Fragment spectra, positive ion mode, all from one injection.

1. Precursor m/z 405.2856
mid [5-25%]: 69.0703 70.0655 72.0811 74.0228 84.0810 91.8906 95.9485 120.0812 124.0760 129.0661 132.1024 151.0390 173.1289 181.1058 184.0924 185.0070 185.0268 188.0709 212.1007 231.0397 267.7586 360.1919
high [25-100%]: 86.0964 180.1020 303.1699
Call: Low-mass fragments fit 173.1289 C8H17N2O2+, 132.1024 C6H14NO2+, 129.0661 C5H9N2O2+, 124.0760 C7H10NO+, 120.0812 C8H10N+, 86.0964 C5H12N+, 84.0810 C5H10N+, 72.0811 C4H10N+, 70.0655 C4H8N+, 69.0703 C5H9+. Possible markers: 120.0812 (phenylalanine immonium), 86.0964 (leucine or isoleucine immonium), 84.0810 (lysine or pipecolate immonium). Candidate ion formulas, none certain: C22H37N4O3+ (score 0.12, explains 75%). Elutes at 2.7 min.

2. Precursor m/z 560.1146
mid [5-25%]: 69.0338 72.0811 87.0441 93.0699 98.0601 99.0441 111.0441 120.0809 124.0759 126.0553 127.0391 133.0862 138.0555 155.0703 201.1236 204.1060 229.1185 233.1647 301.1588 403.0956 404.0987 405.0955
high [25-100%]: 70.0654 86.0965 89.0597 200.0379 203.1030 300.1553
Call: Ion C22H24F2N3O10S+, likely [M+H]+ of C22H23F2N3O10S; structure open. A better scan would help confirm this. Elutes at 2.6 min.
Possible structures for C22H23F2N3O10S [M+H]+ (probability): COc1ccnc(CS(=O)c2nc3ccc(OC(F)F)cc3n2C2OC(C(=O)O)C(O)C(O)C2O)c1OC (in silico) 0.11; something else 0.89
Fragment ions: 233.1647 = C14H21N2O+; 203.1030 = C8H15N2O4+; 201.1236 = C9H17N2O3+; 200.0379 = C8H10NO3S+; 133.0862 = C6H13O3+; 124.0759 = C7H10NO+; 120.0809 = C8H10N+; 111.0441 = C6H7O2+; 99.0441 = C5H7O2+; 98.0601 = C5H8NO+; 93.0699 = C7H9+; 89.0597 = C4H9O2+; 87.0441 = C4H7O2+; 86.0965 = C5H12N+; 72.0811 = C4H10N+; 70.0654 = C4H8N+; 69.0338 = C4H5O+

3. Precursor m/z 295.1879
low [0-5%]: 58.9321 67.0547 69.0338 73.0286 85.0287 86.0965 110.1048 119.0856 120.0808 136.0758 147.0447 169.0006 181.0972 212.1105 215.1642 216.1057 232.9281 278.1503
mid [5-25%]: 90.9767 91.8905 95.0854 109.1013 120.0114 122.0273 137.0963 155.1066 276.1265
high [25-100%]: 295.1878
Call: Low-mass fragments fit 155.1066 C9H15O2+, 120.0808 C8H10N+, 109.1013 C8H13+, 95.0854 C7H11+, 86.0965 C5H12N+, 85.0287 C4H5O2+, 73.0286 C3H5O2+, 69.0338 C4H5O+, 67.0547 C5H7+. Possible markers: 120.0808 (phenylalanine immonium), 86.0965 (leucine or isoleucine immonium). Elutes at 2.6 min.

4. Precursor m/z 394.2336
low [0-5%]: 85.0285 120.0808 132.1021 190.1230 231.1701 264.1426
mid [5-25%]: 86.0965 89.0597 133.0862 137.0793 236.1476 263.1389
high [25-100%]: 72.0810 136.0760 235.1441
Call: Ion C20H32N3O5+, likely [M+H]+ of C20H31N3O5; structure open. Elutes at 2.7 min.
Possible structures for C20H31N3O5 [M+H]+ (probability): Tyr-Val-Leu, CC(C)CC(NC(=O)C(NC(=O)C(N)Cc1ccc(O)cc1)C(C)C)C(=O)O 0.07; Val-Tyr-Ile, CCC(C)C(NC(=O)C(Cc1ccc(O)cc1)NC(=O)C(N)C(C)C)C(=O)O 0.03; something else 0.90
Fragment ions: 263.1389 = C14H19N2O3+; 235.1441 = C13H19N2O2+; 231.1701 = C11H23N2O3+; 136.0760 = C8H10NO+; 86.0965 = C5H12N+; 72.0810 = C4H10N+

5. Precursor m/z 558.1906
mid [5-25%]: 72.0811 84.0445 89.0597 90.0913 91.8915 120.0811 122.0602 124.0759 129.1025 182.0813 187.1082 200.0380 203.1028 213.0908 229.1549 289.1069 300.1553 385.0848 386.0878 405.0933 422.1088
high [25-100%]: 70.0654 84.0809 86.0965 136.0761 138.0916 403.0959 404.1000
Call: Low-mass fragments fit 138.0916 C8H12NO+, 136.0761 C8H10NO+, 129.1025 C6H13N2O+, 124.0759 C7H10NO+, 122.0602 C7H8NO+, 120.0811 C8H10N+, 90.0913 C4H12NO+, 89.0597 C4H9O2+, 86.0965 C5H12N+, 84.0809 C5H10N+, 84.0445 C4H6NO+, 72.0811 C4H10N+, 70.0654 C4H8N+. Possible markers: 136.0761 (tyrosine immonium), 120.0811 (phenylalanine immonium), 89.0597 (polyethylene glycol unit). Elutes at 2.7 min.

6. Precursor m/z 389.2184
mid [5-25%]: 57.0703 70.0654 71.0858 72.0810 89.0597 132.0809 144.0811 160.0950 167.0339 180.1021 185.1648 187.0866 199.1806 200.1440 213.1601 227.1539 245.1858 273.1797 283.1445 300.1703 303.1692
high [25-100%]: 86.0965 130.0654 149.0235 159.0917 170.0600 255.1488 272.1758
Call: Tentatively CCC(C)C(NC(=O)C(N)Cc1c[nH]c2ccccc12)C(=O)NC(C)C(=O)O or a related isomer (C20H28N4O4, [M+H]+). Elutes at 2.7 min.
Fragment ions: 300.1703 = C17H22N3O2+; 283.1445 = C17H19N2O2+; 272.1758 = C16H22N3O+; 255.1488 = C16H19N2O+; 245.1858 = C12H25N2O3+; 227.1539 = C15H19N2+; 213.1601 = C11H21N2O2+; 200.1440 = C14H18N+; 199.1806 = C11H23N2O+; 187.0866 = C11H11N2O+; 185.1648 = C10H21N2O+; 180.1021 = C10H14NO2+; 170.0600 = C11H8NO+; 167.0339 = C8H7O4+; 159.0917 = C10H11N2+; 149.0235 = C8H5O3+; 144.0811 = C10H10N+; 132.0809 = C9H10N+; 130.0654 = C9H8N+; 86.0965 = C5H12N+; 72.0810 = C4H10N+; 71.0858 = C5H11+; 70.0654 = C4H8N+; 57.0703 = C4H9+

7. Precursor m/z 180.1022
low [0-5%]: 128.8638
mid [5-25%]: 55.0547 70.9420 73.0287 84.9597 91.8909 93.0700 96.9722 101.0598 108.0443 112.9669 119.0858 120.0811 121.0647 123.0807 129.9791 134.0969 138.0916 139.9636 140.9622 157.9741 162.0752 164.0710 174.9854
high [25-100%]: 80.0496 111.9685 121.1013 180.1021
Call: Ion formula probably C10H14NO2+. May be an in-source fragment. Elutes at 2.6 min.

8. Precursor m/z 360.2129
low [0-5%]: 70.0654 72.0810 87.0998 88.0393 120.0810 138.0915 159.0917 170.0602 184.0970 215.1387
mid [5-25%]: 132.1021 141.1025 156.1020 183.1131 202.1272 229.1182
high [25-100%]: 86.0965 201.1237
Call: Tentatively Asp-Leu-Ile, CCC(C)C(NC(=O)C(CC(C)C)NC(=O)C(N)CC(=O)O)C(=O)O or a related isomer (C16H29N3O6, [M+H]+). Class: Polypeptides. Elutes at 2.7 min.
Possible structures for C16H29N3O6 [M+H]+ (probability): Asp-Ile-Ile, CCC(C)C(NC(=O)C(NC(=O)C(N)CC(=O)O)C(C)CC)C(=O)O 0.11; Asp-Leu-Ile, CCC(C)C(NC(=O)C(CC(C)C)NC(=O)C(N)CC(=O)O)C(=O)O 0.08; Asp-Leu-Leu, CC(C)CC(NC(=O)C(CC(C)C)NC(=O)C(N)CC(=O)O)C(=O)O 0.07; Asp-Ile-Leu, CCC(C)C(NC(=O)C(N)CC(=O)O)C(=O)NC(CC(C)C)C(=O)O 0.07; something else 0.67
Fragment ions: 229.1182 = C10H17N2O4+; 201.1237 = C9H17N2O3+; 183.1131 = C9H15N2O2+; 156.1020 = C8H14NO2+; 141.1025 = C7H13N2O+; 132.1021 = C6H14NO2+; 86.0965 = C5H12N+; 72.0810 = C4H10N+; 70.0654 = C4H8N+

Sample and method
Source: Homo sapiens
Mass spectrometer: Q Exactive
Study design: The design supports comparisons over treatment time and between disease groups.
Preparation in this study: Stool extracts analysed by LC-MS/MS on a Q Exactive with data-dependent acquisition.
Sample metadata: material: feces; clinical group: inflammatory bowel disease; time: week 0
Study: Untargeted Metabolomics Samples UCSD
Tags: untargeted metabolomics, LCMS
